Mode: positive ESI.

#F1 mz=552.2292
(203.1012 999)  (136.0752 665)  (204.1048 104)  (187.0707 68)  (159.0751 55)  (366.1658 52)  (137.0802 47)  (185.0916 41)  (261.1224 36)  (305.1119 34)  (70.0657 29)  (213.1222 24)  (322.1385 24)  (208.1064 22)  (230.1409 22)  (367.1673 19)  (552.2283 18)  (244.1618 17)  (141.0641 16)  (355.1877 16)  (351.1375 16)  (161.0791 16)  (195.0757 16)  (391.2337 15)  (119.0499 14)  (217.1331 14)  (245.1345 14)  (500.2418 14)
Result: Peaks explained: 366.1658 C17H24N3O6+, 203.1012 C8H15N2O4+, 187.0707 C7H11N2O4+, 185.0916 C8H13N2O3+, 159.0751 C6H11N2O3+, 136.0752 C8H10NO+. [M+H]+ of C24H33N5O10; a weak lead is CC(NC(=O)C(N)CC(=O)O)C(=O)NC(Cc1ccc(O)cc1)C(=O)N1CCCC1C(=O)NC(CO)C(=O)O or something close to it. tR 123 s.
Candidates for C24H33N5O10 [M+H]+, with the chance of each: CC(NC(=O)C(N)CC(=O)O)C(=O)NC(Cc1ccc(O)cc1)C(=O)N1CCCC1C(=O)NC(CO)C(=O)O, p=24%; NCC(=O)NC(CCC(=O)O)C(=O)NC(Cc1ccc(O)cc1)C(=O)N1CCCC1C(=O)NC(CO)C(=O)O (in silico), p=3%; something else, p=73%

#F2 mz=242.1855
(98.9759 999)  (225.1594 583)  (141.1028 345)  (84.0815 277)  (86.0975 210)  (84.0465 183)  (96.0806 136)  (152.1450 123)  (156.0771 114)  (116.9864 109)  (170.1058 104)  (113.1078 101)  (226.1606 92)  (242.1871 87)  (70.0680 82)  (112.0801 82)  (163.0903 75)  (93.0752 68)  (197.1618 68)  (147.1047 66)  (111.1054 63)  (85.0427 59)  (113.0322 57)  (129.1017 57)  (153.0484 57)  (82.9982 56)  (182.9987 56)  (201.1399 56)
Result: Precursor loses NH3 to 225.1594. Main product ions: 225.1594 C12H21N2O2+, 156.0771 C6H10N3O2+, 141.1028 C7H13N2O+, 113.1078 C6H13N2+, 96.0806 C6H10N+, 84.0815 C5H10N+. Best ion formula, uncertain: C12H24N3O2+. tR 62 s.

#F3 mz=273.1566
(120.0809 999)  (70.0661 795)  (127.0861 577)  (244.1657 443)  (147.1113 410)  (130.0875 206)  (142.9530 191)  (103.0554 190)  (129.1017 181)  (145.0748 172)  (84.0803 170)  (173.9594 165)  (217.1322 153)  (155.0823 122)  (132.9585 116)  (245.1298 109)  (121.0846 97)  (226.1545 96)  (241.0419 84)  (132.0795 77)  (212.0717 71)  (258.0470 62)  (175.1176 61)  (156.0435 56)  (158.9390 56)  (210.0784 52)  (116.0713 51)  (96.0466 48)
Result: Low-mass fragments fit 147.1113 C6H15N2O2+, 120.0809 C8H10N+, 116.0713 C5H10NO2+, 84.0803 C5H10N+. Often a marker: 120.0809 (phenylalanine immonium), 84.0803 (lysine or pipecolate immonium); isomers are possible. Formula: undetermined. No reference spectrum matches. tR 137 s.

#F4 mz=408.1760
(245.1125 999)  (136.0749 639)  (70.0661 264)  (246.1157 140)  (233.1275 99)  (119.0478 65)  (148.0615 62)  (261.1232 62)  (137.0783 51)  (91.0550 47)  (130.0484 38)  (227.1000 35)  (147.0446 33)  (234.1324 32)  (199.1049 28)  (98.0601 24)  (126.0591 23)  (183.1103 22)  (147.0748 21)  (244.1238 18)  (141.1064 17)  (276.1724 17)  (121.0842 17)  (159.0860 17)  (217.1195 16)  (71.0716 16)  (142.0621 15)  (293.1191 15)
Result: Likely Tyr-Pro-Glu, NC(Cc1ccc(O)cc1)C(=O)N1CCCC1C(=O)NC(CCC(=O)O)C(=O)O or a close isomer (C19H25N3O7, [M+H]+). tR 105 s.
Candidates for C19H25N3O7 [M+H]+, with the chance of each: Tyr-Pro-Glu, NC(Cc1ccc(O)cc1)C(=O)N1CCCC1C(=O)NC(CCC(=O)O)C(=O)O, p=74%; something else, p=26%

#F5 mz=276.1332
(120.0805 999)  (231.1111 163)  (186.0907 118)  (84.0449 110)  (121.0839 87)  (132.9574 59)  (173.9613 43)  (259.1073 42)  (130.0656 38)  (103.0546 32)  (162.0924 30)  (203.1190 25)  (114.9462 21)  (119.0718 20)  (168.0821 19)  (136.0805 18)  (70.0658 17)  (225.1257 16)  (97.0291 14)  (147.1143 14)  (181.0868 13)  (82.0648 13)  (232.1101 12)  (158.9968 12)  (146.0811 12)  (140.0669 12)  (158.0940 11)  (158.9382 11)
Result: Precursor loses CH3NO to 231.1111. [M+H]+ of C14H17N3O3; a weak lead is Cyclo(S-Phe-S-Gln), NC(=O)CCC1NC(=O)C(Cc2ccccc2)NC1=O or something close to it. tR 127 s.
Candidates for C14H17N3O3 [M+H]+, with the chance of each: Cyclo(S-Phe-S-Gln), NC(=O)CCC1NC(=O)C(Cc2ccccc2)NC1=O, p=64%; something else, p=36%

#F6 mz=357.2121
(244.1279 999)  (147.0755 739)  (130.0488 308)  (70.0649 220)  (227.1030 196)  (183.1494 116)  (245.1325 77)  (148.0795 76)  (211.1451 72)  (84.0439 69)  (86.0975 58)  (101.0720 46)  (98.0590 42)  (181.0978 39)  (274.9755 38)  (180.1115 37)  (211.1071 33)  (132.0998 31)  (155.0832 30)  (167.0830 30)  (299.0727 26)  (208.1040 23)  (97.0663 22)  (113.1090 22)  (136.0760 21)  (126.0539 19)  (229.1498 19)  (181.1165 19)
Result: [M+H]+ of C16H28N4O5; a weak lead is Ile-Pro-Gln, CCC(C)C(N)C(=O)N1CCCC1C(=O)NC(CCC(N)=O)C(=O)O or something close to it. tR 74 s.
Candidates for C16H28N4O5 [M+H]+, with the chance of each: Ile-Pro-Gln, CCC(C)C(N)C(=O)N1CCCC1C(=O)NC(CCC(N)=O)C(=O)O, p=38%; Leu-Pro-Gln, CC(C)CC(N)C(=O)N1CCCC1C(=O)NC(CCC(N)=O)C(=O)O, p=20%; something else, p=42%

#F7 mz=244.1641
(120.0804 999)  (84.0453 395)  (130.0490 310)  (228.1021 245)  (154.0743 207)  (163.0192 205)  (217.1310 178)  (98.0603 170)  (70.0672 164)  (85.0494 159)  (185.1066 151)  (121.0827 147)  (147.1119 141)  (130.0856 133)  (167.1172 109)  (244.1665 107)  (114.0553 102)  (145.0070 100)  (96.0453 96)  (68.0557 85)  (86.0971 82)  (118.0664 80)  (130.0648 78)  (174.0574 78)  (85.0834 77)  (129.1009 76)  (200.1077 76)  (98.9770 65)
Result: Low-mass fragments fit 147.1119 C6H15N2O2+, 130.0490 C5H8NO3+, 114.0553 C5H8NO2+, 98.0603 C5H8NO+, 86.0971 C5H12N+. Formula: undetermined. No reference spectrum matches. tR 131 s.

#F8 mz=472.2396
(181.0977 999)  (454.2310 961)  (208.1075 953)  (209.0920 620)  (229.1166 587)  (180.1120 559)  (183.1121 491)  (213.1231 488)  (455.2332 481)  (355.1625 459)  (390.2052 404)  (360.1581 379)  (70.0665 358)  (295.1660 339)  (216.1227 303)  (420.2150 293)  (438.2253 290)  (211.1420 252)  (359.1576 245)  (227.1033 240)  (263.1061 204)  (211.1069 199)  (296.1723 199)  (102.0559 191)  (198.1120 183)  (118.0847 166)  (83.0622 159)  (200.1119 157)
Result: Precursor loses H2O to 454.2310. Main product ions: 454.2310 C20H32N5O7+, 229.1166 C10H17N2O4+, 209.0920 C10H13N2O3+, 208.1075 C10H14N3O2+, 181.0977 C9H13N2O2+, 180.1120 C9H14N3O+. Likely formula C20H33N5O8 ([M+H]+, ion C20H34N5O8+). tR 114 s.
Candidates for C20H33N5O8 [M+H]+, with the chance of each: CC(C)C(NC(=O)C(CCC(=O)O)NC(=O)C1CCCN1C(=O)C(N)CCC(N)=O)C(=O)O (in silico), p=15%; something else, p=85%

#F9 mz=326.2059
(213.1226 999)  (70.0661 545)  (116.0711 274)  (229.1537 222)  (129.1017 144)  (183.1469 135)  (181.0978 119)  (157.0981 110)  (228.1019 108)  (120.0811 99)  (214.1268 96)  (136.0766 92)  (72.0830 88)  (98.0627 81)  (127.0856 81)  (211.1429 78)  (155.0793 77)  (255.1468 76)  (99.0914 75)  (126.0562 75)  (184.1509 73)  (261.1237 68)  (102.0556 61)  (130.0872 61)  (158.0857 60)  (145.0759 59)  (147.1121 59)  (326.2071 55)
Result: Fragments: 213.1226 C10H17N2O3+, 116.0711 C5H10NO2+. [M+H]+ of C16H27N3O4; a weak lead is Ile-Pro-Pro, CCC(C)C(N)C(=O)N1CCCC1C(=O)N1CCCC1C(=O)O or something close to it. tR 132 s.
Candidates for C16H27N3O4 [M+H]+, with the chance of each: Ile-Pro-Pro, CCC(C)C(N)C(=O)N1CCCC1C(=O)N1CCCC1C(=O)O, p=30%; Leu-Pro-Pro, CC(C)CC(N)C(=O)N1CCCC1C(=O)N1CCCC1C(=O)O, p=30%; 2-[bis(pyrrolidine-2-carbonyl)amino]-3-methylpentanoic acid, CCC(C)C(C(=O)O)N(C(=O)C1CCCN1)C(=O)C1CCCN1, p=3%; something else, p=37%

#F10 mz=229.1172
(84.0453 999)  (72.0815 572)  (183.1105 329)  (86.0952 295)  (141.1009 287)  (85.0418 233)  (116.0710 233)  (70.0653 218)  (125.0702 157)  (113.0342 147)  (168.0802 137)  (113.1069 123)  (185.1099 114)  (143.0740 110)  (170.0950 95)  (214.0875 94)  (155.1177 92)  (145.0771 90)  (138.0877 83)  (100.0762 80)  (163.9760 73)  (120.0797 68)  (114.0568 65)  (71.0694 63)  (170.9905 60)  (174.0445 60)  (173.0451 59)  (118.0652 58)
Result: Peaks explained: 141.1009 C7H13N2O+, 86.0952 C5H12N+, 72.0815 C4H10N+. Ion formula C10H17N2O4+; adduct and structure open. tR 92 s.

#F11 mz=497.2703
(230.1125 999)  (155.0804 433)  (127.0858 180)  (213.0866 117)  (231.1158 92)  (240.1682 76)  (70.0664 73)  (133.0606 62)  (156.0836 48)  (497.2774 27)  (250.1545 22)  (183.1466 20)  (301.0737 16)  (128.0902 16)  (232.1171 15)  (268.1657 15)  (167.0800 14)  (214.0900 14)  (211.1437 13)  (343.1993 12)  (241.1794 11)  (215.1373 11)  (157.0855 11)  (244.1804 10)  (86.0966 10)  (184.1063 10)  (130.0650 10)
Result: [M+H]+ of C22H36N6O7; a weak lead is CCC(C)C(NC(=O)C1CCCN1C(=O)CN)C(=O)N1CCCC1C(=O)NC(CC(N)=O)C(=O)O or something close to it. tR 132 s.
Candidates for C22H36N6O7 [M+H]+, with the chance of each: CCC(C)C(NC(=O)C1CCCN1C(=O)CN)C(=O)N1CCCC1C(=O)NC(CC(N)=O)C(=O)O, p=30%; CC(C)CC(NC(=O)C1CCCN1C(=O)CN)C(=O)N1CCCC1C(=O)NC(CC(N)=O)C(=O)O (in silico), p=10%; something else, p=60%

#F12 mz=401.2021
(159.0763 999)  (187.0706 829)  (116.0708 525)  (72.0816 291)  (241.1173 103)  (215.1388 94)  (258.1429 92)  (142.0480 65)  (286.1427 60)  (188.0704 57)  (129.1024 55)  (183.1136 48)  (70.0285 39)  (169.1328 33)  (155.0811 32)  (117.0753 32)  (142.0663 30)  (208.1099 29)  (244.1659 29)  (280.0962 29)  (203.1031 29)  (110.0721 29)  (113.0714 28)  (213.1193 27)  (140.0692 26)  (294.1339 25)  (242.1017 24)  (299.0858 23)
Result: Likely formula C17H28N4O7 ([M+H]+, ion C17H29N4O7+). tR 123 s.

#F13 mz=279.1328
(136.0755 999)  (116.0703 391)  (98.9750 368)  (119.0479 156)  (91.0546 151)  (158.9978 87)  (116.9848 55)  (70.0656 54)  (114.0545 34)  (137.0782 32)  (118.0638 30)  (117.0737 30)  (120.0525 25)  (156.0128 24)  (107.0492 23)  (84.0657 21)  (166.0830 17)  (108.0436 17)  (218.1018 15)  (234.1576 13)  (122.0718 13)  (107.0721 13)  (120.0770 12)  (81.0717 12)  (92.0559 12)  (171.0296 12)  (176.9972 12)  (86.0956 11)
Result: [M+H]+ of C14H18N2O4; a weak lead is tyrosyl-proline, NC(Cc1ccc(O)cc1)C(=O)N1CCCC1C(=O)O or something close to it. tR 67 s.
Candidates for C14H18N2O4 [M+H]+, with the chance of each: tyrosyl-proline, NC(Cc1ccc(O)cc1)C(=O)N1CCCC1C(=O)O, p=69%; something else, p=31%

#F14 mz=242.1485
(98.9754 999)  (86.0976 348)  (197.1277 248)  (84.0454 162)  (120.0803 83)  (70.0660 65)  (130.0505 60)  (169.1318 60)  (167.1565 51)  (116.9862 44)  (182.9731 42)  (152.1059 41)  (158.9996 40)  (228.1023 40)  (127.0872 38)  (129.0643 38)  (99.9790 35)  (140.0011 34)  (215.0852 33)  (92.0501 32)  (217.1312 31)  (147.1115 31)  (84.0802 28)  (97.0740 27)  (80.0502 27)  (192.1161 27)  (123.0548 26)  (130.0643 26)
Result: Precursor loses CH3NO to 197.1277. Low-mass fragments fit 120.0803 C8H10N+, 70.0660 C4H8N+. Formula: undetermined. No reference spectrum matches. tR 124 s.

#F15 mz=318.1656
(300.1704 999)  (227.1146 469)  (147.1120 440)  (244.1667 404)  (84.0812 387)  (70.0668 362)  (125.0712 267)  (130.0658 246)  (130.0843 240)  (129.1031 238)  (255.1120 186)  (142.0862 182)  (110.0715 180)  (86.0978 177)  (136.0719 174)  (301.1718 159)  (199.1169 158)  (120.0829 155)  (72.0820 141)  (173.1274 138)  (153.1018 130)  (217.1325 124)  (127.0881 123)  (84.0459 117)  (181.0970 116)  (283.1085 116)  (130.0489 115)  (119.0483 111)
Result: Precursor loses C2H2O3 to 244.1667. Best ion formula, uncertain: C13H24N3O6+. This scan alone may not settle the call. tR 134 s.

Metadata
Source: Pseudomonas aeruginosa
MS platform: impact
Run details: medium: LB; setting: static 24-well plate, 37 C; time: 72 h; strain: PAO1
Title: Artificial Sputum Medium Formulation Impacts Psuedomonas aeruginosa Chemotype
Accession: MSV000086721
